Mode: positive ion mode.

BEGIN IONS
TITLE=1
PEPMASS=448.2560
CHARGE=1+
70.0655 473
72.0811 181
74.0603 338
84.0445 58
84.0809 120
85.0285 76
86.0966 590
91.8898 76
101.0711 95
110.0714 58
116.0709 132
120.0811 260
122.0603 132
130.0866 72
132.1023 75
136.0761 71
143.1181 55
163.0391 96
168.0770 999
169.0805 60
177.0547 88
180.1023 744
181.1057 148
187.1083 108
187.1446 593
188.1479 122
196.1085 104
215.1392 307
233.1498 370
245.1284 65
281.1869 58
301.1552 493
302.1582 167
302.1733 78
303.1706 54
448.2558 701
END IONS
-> Best ion formula, uncertain: C22H34N5O5+. Another ion of the same compound would help confirm this. Estimated probability 0.55. It comes off at 161 s.
Peak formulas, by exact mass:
  448.2558 C22H34N5O5+ precursor
  303.1706 C17H23N2O3+
  301.1552 C17H21N2O3+
  281.1869 C15H25N2O3+
  245.1284 C14H17N2O2+
  233.1498 C10H21N2O4+
  215.1392 C10H19N2O3+
  196.1085 C9H14N3O2+
  187.1446 C9H19N2O2+
  187.1083 C8H15N2O3+
  180.1023 C10H14NO2+
  177.0547 C10H9O3+
  168.0770 C7H10N3O2+
  163.0391 C9H7O3+
  143.1181 C7H15N2O+
  136.0761 C8H10NO+
  132.1023 C6H14NO2+
  130.0866 C6H12NO2+
  122.0603 C7H8NO+
  120.0811 C8H10N+
  116.0709 C5H10NO2+
  110.0714 C5H8N3+
  101.0711 C4H9N2O+
  86.0966 C5H12N+
  85.0285 C4H5O2+
  84.0809 C5H10N+
  84.0445 C4H6NO+
  74.0603 C3H8NO+
  72.0811 C4H10N+
  70.0655 C4H8N+

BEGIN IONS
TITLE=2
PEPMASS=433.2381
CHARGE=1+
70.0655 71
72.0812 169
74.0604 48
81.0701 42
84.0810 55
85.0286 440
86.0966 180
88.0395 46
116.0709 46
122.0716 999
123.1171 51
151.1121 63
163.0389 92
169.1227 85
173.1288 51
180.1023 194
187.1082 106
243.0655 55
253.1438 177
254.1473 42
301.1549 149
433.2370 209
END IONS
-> C20H37N2O6S+; most likely C20H36N2O6S as [M+H]+. No structure assigned. A better scan would help confirm this. Estimated probability 0.78. It comes off at 161 s.
Peak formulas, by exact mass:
  433.2370 C20H37N2O6S+ precursor
  301.1549 C17H21N2O3+
  253.1438 C14H21O4+
  243.0655 C6H15N2O6S+
  187.1082 C8H15N2O3+
  180.1023 C10H14NO2+
  173.1288 C8H17N2O2+
  169.1227 C10H17O2+
  163.0389 C9H7O3+
  151.1121 C10H15O+
  123.1171 C9H15+
  116.0709 C5H10NO2+
  88.0395 C3H6NO2+
  86.0966 C5H12N+
  85.0286 C4H5O2+
  84.0810 C5H10N+
  81.0701 C6H9+
  74.0604 C3H8NO+
  72.0812 C4H10N+
  70.0655 C4H8N+
Ranked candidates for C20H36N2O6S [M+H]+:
  0.11 CCCCCC=CC(CC(=O)OC(CC(=O)[O-])C[N+](C)(C)C)SCC(N)C(=O)O (in silico)
  0.03 CCCCCC=CC(CC(=O)OC(CCC(=O)[O-])[N+](C)(C)C)SCC(N)C(=O)O (in silico)
  0.86 other

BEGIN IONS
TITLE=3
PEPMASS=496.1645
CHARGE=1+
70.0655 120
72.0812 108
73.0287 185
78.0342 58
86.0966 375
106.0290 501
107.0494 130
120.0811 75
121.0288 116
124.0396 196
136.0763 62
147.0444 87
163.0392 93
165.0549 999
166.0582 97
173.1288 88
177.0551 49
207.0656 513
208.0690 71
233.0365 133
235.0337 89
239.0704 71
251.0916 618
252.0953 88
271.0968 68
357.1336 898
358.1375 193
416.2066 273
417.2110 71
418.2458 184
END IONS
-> By mass alone: 173.1288 C8H17N2O2+, 136.0763 C8H10NO+, 124.0396 C6H6NO2+, 120.0811 C8H10N+, 107.0494 C7H7O+, 86.0966 C5H12N+, 78.0342 C5H4N+, 73.0287 C3H5O2+, 72.0812 C4H10N+, 70.0655 C4H8N+. Often a marker: 86.0966 (leucine or isoleucine immonium); isomers are possible. It comes off at 163 s.

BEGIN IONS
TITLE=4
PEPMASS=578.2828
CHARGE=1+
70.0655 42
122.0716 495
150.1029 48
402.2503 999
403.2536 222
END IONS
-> C27H40N5O9+; most likely C27H39N5O9 as [M+H]+. No structure assigned. Estimated probability 0.82. It comes off at 163 s.
Peak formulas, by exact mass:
  402.2503 C21H32N5O3+
  150.1029 C8H12N3+
  122.0716 C6H8N3+
  70.0655 C4H8N+

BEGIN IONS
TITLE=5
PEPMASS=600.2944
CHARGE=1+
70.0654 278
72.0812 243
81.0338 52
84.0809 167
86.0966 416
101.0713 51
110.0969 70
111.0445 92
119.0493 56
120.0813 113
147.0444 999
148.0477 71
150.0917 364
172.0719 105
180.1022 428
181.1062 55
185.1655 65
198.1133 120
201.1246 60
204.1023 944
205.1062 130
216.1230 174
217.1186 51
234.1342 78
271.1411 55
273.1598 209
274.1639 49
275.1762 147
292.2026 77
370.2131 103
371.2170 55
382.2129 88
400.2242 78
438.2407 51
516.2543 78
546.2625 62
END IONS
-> C31H42N3O9+; most likely C31H41N3O9 as [M+H]+. No structure assigned. Estimated probability 0.85. It comes off at 164 s.
Peak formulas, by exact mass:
  546.2625 C31H36N3O6+ (loss of 3 H2O)
  400.2242 C22H30N3O4+
  382.2129 C22H28N3O3+
  371.2170 C18H31N2O6+
  370.2131 C21H28N3O3+
  292.2026 C16H26N3O2+
  275.1762 C16H23N2O2+
  273.1598 C16H21N2O2+
  234.1342 C10H20NO5+
  217.1186 C9H17N2O4+
  216.1230 C10H18NO4+
  204.1023 C12H14NO2+
  201.1246 C9H17N2O3+
  198.1133 C10H16NO3+
  185.1655 C10H21N2O+
  180.1022 C10H14NO2+
  172.0719 C6H10N3O3+
  150.0917 C9H12NO+
  147.0444 C9H7O2+
  120.0813 C8H10N+
  119.0493 C8H7O+
  111.0445 C6H7O2+
  110.0969 C7H12N+
  101.0713 C4H9N2O+
  86.0966 C5H12N+
  84.0809 C5H10N+
  81.0338 C5H5O+
  72.0812 C4H10N+
  70.0654 C4H8N+

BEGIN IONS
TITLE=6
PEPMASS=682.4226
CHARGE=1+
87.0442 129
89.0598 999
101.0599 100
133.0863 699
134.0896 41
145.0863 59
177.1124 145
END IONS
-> C29H64NO16+; most likely C29H60O16 as [M+NH4]+. No structure assigned. Estimated probability 0.79. It comes off at 165 s.
Peak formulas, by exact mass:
  177.1124 C8H17O4+
  145.0863 C7H13O3+
  133.0863 C6H13O3+
  101.0599 C5H9O2+
  89.0598 C4H9O2+
  87.0442 C4H7O2+
Ranked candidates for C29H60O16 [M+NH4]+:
  0.09 OCCOCCOCCOCCOCCOCCOCCOCC(O)COCCOCCOCCOCCOCCOCCO (in silico)
  0.05 COC(O)COCCOCCOCCOCCOCCOCCOCCOCCOCCOCCOCCOCCOCCO
  0.03 OCCOCCOCCOCCOCCOCCOCC(O)CC(O)COCCOCCOCCOCCOCCOCCO (in silico)
  0.83 other

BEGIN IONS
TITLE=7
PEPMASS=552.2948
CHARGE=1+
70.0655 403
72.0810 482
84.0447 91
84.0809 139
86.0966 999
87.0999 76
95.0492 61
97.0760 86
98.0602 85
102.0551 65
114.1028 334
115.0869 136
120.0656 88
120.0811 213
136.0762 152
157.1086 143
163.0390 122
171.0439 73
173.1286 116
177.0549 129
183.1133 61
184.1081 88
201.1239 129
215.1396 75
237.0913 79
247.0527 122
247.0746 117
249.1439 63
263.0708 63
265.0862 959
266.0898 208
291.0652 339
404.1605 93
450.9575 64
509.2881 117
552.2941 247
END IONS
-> Precursor loses HNCO to 509.2881. By mass alone: 173.1286 C8H17N2O2+, 157.1086 C6H13N4O+, 136.0762 C8H10NO+, 120.0811 C8H10N+, 120.0656 C4H10NO3+, 115.0869 C5H11N2O+, 114.1028 C5H12N3+, 102.0551 C4H8NO2+, 98.0602 C5H8NO+, 97.0760 C5H9N2+, 95.0492 C6H7O+, 86.0966 C5H12N+, 84.0809 C5H10N+, 84.0447 C4H6NO+, 72.0810 C4H10N+, 70.0655 C4H8N+. Often a marker: 136.0762 (tyrosine immonium), 120.0811 (phenylalanine immonium), 86.0966 (leucine or isoleucine immonium); isomers are possible. It comes off at 167 s.

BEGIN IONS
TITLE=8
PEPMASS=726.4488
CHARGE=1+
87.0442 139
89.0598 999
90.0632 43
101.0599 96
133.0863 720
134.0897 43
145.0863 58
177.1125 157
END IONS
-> C31H68NO17+; most likely C31H64O17 as [M+NH4]+. No structure assigned. Likely class: Glycerolipids. Estimated probability 0.81. It comes off at 168 s.
Peak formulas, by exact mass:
  177.1125 C8H17O4+
  145.0863 C7H13O3+
  133.0863 C6H13O3+
  101.0599 C5H9O2+
  89.0598 C4H9O2+
  87.0442 C4H7O2+
Ranked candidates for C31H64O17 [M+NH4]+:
  0.07 OCCOCCOCCOCCOCCOCCOCCOCC(O)COCCOCCOCCOCCOCCOCCOCCO (in silico)
  0.03 OCCOCCOCCOCCOCCOCCOCCOCCOCC(O)COCCOCCOCCOCCOCCOCCO (in silico)
  0.90 other

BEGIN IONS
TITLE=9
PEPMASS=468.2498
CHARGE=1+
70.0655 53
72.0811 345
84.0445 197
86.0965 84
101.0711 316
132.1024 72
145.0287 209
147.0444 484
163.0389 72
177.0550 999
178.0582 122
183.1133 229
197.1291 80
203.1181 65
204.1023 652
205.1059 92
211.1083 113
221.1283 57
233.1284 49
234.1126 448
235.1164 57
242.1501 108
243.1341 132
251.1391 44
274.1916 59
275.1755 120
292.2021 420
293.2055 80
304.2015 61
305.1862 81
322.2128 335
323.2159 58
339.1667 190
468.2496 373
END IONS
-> [M+H]+ of C26H33N3O5; a weak lead is COc1cc(C=CC(=O)NCCCCNCCCNC(=O)C=Cc2ccc(O)cc2)ccc1O or something close to it. Estimated probability 0.52. It comes off at 168 s.
Peak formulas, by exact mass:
  468.2496 C26H34N3O5+ precursor
  322.2128 C17H28N3O3+
  305.1862 C17H25N2O3+
  304.2015 C17H26N3O2+
  292.2021 C16H26N3O2+
  275.1755 C16H23N2O2+
  274.1916 C16H24N3O+
  251.1391 C13H19N2O3+
  243.1341 C11H19N2O4+
  242.1501 C11H20N3O3+
  234.1126 C13H16NO3+
  233.1284 C13H17N2O2+
  221.1283 C12H17N2O2+
  211.1083 C10H15N2O3+
  204.1023 C12H14NO2+
  203.1181 C12H15N2O+
  197.1291 C10H17N2O2+
  183.1133 C9H15N2O2+
  177.0550 C10H9O3+
  163.0389 C9H7O3+
  147.0444 C9H7O2+
  145.0287 C9H5O2+
  132.1024 C6H14NO2+
  101.0711 C4H9N2O+
  86.0965 C5H12N+
  84.0445 C4H6NO+
  72.0811 C4H10N+
  70.0655 C4H8N+
Ranked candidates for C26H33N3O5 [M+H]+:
  0.08 COc1cc(C=CC(=O)N(CCCCN)CCCNC(=O)C=Cc2ccc(O)cc2)ccc1O
  0.06 COc1cc(C=CC(=O)NCCCNCCCCNC(=O)C=Cc2ccc(O)cc2)ccc1O
  0.06 COc1cc(C=CC(=O)NCCCCNCCCNC(=O)C=Cc2ccc(O)cc2)ccc1O
  0.03 COc1cc(C=CC(=O)NCCCN(CCCCN)C(=O)C=Cc2ccc(O)cc2)ccc1O
  0.77 other

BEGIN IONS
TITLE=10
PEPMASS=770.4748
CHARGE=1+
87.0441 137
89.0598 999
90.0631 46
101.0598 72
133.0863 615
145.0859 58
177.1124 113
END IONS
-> C33H72NO18+; most likely C33H68O18 as [M+NH4]+. No structure assigned. Estimated probability 0.89. It comes off at 171 s.
Peak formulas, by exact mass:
  177.1124 C8H17O4+
  145.0859 C7H13O3+
  133.0863 C6H13O3+
  101.0598 C5H9O2+
  89.0598 C4H9O2+
  87.0441 C4H7O2+
Ranked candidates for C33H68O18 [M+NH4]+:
  0.13 OCCOCCOCCOCCOCCOCC(COCCOCCOCCOCCOCCO)OCCOCCOCCOCCOCCO
  0.87 other

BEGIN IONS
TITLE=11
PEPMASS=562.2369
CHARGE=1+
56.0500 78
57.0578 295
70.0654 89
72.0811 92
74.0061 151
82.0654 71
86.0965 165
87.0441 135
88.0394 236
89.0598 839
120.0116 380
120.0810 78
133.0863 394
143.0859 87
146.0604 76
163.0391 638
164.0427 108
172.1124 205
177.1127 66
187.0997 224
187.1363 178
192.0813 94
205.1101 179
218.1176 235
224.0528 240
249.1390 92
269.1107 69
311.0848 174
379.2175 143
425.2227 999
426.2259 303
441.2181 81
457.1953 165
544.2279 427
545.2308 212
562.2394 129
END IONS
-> Precursor loses H2O to 544.2279. By mass alone: 172.1124 C12H14N+, 143.0859 C11H11+, 133.0863 C6H13O3+, 120.0810 C8H10N+, 89.0598 C4H9O2+, 88.0394 C3H6NO2+, 87.0441 C4H7O2+, 86.0965 C5H12N+, 82.0654 C5H8N+, 72.0811 C4H10N+, 70.0654 C4H8N+, 56.0500 C3H6N+. Often a marker: 133.0863 (polyethylene glycol unit), 89.0598 (polyethylene glycol unit), 86.0965 (leucine or isoleucine immonium); isomers are possible. It comes off at 172 s.

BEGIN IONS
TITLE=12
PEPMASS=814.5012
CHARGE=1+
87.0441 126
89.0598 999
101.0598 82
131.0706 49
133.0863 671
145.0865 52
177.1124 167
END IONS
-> C35H76NO19+; most likely C35H72O19 as [M+NH4]+. No structure assigned. Estimated probability 0.89. It comes off at 174 s.
Peak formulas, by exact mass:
  177.1124 C8H17O4+
  145.0865 C7H13O3+
  133.0863 C6H13O3+
  131.0706 C6H11O3+
  101.0598 C5H9O2+
  89.0598 C4H9O2+
  87.0441 C4H7O2+
Ranked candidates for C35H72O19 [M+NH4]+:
  0.08 OCCOCCOCCOCCOCCOCCOCCOCCOCCOCCOCCOCCOCCOCCOCCOCCOCC(O)CO (in silico)
  0.05 OCCOCCOCCOCCOCC(COCCOCCOCCO)(COCCOCCOCCOCCO)COCCOCCOCCOCCO
  0.87 other

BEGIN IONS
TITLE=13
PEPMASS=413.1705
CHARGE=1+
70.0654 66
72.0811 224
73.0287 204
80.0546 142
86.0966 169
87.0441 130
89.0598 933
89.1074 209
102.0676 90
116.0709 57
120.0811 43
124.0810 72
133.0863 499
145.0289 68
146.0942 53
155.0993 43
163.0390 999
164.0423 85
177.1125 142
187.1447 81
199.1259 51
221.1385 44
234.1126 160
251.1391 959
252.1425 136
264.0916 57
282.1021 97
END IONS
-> C22H25N2O6+; most likely C22H24N2O6 as [M+H]+. No structure assigned. Estimated probability 0.74. It comes off at 179 s.
Peak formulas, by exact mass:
  251.1391 C13H19N2O3+
  234.1126 C13H16NO3+
  163.0390 C9H7O3+
  145.0289 C9H5O2+
  120.0811 C8H10N+
  116.0709 C5H10NO2+
  89.1074 C4H13N2+
  87.0441 C4H7O2+
  86.0966 C5H12N+
  73.0287 C3H5O2+
  72.0811 C4H10N+
  70.0654 C4H8N+
Ranked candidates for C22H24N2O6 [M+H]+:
  0.39 Dicaffeoylputrescine, O=C(C=Cc1ccc(O)c(O)c1)NCCCCNC(=O)C=Cc1ccc(O)c(O)c1
  0.05 NCCCCN(C(=O)C=Cc1ccc(O)c(O)c1)C(=O)C=Cc1ccc(O)c(O)c1
  0.03 O=C(C=Cc1ccc(O)cc1O)NCCCCNC(=O)C=Cc1ccc(O)cc1O
  0.53 other

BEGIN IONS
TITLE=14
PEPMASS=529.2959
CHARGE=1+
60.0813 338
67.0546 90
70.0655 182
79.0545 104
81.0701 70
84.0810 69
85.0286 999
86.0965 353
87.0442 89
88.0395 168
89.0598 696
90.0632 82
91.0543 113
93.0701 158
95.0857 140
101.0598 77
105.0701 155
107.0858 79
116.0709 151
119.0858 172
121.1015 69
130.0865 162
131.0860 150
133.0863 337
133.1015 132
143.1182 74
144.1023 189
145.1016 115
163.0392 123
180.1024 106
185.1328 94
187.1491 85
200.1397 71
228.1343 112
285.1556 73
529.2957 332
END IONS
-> Formula candidates: C26H45N2O7S+ 0.11. By mass alone: 145.1016 C11H13+, 144.1023 C7H14NO2+, 143.1182 C7H15N2O+, 133.1015 C10H13+, 133.0863 C6H13O3+, 131.0860 C10H11+, 130.0865 C6H12NO2+, 121.1015 C9H13+, 119.0858 C9H11+, 116.0709 C5H10NO2+, 107.0858 C8H11+, 105.0701 C8H9+, 101.0598 C5H9O2+, 95.0857 C7H11+, 93.0701 C7H9+, 91.0543 C7H7+, 89.0598 C4H9O2+, 88.0395 C3H6NO2+, 87.0442 C4H7O2+, 86.0965 C5H12N+, 85.0286 C4H5O2+, 84.0810 C5H10N+, 81.0701 C6H9+, 79.0545 C6H7+, 70.0655 C4H8N+, 67.0546 C5H7+, 60.0813 C3H10N+. Often a marker: 133.0863 (polyethylene glycol unit), 89.0598 (polyethylene glycol unit), 86.0965 (leucine or isoleucine immonium); isomers are possible. It comes off at 182 s.

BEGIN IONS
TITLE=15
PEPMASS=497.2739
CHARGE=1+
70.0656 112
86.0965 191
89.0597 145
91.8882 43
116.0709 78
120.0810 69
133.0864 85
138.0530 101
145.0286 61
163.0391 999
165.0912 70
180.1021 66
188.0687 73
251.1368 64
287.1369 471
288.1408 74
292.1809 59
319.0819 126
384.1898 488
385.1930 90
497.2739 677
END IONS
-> C25H38N4NaO5+; most likely C25H38N4O5 as [M+Na]+. No structure assigned. Likely class: Polypeptides. A better scan would help confirm this. Estimated probability 0.91. It comes off at 184 s.
Peak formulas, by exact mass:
  497.2739 C25H38N4NaO5+ precursor
  384.1898 C19H27N3NaO4+
  292.1809 C19H22N3+
  287.1369 C14H20N2NaO3+
  251.1368 C11H20N2NaO3+
  188.0687 C9H11NNaO2+
  180.1021 C10H14NO2+
  165.0912 C10H13O2+
  163.0391 C9H7O3+
  145.0286 C9H5O2+
  138.0530 C5H9NNaO2+
  120.0810 C8H10N+
  116.0709 C5H10NO2+
  86.0965 C5H12N+
  70.0656 C4H8N+
Ranked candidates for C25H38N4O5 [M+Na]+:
  0.06 CCC(C)C(NC(=O)C1CCCN1C(=O)C(Cc1ccccc1)NC(=O)C(N)C(C)C)C(=O)O (in silico)
  0.05 CC(C)CC(NC(=O)C1CCCN1C(=O)C(Cc1ccccc1)NC(=O)C(N)C(C)C)C(=O)O (in silico)
  0.89 other

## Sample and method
Species: Homo sapiens
Mass spectrometer: Q Exactive
Preparation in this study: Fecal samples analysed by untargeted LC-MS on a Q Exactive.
Material: feces
Clinical group: inflammatory bowel disease
Data set: IBD Stool Samples Metabolomics
